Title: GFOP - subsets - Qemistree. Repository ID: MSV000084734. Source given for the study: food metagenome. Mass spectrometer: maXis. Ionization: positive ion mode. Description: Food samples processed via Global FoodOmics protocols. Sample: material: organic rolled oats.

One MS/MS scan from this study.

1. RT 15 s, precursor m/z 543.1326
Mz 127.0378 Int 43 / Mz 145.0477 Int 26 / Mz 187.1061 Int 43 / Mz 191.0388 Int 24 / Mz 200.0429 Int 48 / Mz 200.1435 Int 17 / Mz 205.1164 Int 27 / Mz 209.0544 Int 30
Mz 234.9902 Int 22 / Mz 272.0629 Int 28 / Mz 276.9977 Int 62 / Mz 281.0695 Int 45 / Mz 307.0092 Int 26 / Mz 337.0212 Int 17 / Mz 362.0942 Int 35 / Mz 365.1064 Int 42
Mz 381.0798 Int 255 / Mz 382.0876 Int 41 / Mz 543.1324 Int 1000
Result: Neutral losses: C6H10O5 to 381.0798. Likely formula C21H28O15 ([M+Na]+, ion C21H28NaO15+). This scan alone may not settle the call.
